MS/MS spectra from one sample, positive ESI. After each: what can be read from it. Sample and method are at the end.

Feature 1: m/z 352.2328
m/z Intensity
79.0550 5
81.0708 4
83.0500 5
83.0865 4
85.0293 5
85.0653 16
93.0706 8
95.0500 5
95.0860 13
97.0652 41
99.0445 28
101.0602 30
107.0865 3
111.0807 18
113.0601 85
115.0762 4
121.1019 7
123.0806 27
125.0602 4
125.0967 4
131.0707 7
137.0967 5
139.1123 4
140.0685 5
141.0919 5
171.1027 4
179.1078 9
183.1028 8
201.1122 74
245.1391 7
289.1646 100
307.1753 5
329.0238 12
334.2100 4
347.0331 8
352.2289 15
Likely formula C16H30O7 ([M+NH4]+, ion C16H34NO7+). Confidence 0.87. Eluted at 5.3 min.
Annotated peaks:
  79.0550: C6H7+
  83.0500: C5H7O+
  83.0865: C6H11+
  85.0293: C4H5O2+
  85.0653: C5H9O+
  93.0706: C7H9+
  95.0500: C6H7O+
  95.0860: C7H11+
  97.0652: C6H9O+
  99.0445: C5H7O2+
  101.0602: C5H9O2+
  111.0807: C7H11O+
  113.0601: C6H9O2+
  121.1019: C9H13+
  123.0806: C8H11O+
  125.0602: C7H9O2+
  131.0707: C6H11O3+
  137.0967: C9H13O+
  139.1123: C9H15O+
  141.0919: C8H13O2+
  171.1027: C9H15O3+
  179.1078: C11H15O2+
  183.1028: C10H15O3+
  289.1646: C14H25O6+ (loss of C2H9NO)
  307.1753: C14H27O7+ (loss of C2H7N)

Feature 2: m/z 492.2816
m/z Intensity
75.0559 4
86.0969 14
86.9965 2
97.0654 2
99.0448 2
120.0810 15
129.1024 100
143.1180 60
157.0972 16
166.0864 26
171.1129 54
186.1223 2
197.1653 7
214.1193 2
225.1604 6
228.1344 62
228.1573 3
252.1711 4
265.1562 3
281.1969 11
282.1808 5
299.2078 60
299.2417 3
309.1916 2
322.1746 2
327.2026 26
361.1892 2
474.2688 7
Likely formula C24H37N5O6 ([M+H]+, ion C24H38N5O6+). Confidence 0.80. Eluted at 5.2 min.
Annotated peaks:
  86.0969: C5H12N+
  120.0810: C8H10N+
  129.1024: C6H13N2O+
  143.1180: C7H15N2O+
  157.0972: C7H13N2O2+
  166.0864: C9H12NO2+
  171.1129: C8H15N2O2+
  197.1653: C11H21N2O+
  225.1604: C12H21N2O2+
  228.1344: C10H18N3O3+
  252.1711: C13H22N3O2+
  299.2078: C14H27N4O3+
  327.2026: C15H27N4O4+

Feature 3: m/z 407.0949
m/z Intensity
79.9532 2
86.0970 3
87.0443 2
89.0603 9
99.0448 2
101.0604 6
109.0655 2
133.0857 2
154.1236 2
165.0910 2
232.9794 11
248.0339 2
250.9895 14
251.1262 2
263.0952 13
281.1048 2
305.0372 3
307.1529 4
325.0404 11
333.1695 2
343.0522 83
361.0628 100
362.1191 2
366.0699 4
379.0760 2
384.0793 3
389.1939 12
By mass alone: 101.0604 C5H9O2+, 89.0603 C4H9O2+. No formula scored well. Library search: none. Eluted at 5.2 min.

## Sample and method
Source: Pseudo-nitzschia delicatissima
Acquired on: Q Exactive
Sample: extract: 20% methanol; method: Q Exactive, positive mode, top5 DDA; material: cell extract
Dataset: Pseudonitzschia Cell Extracts 191228
Accession: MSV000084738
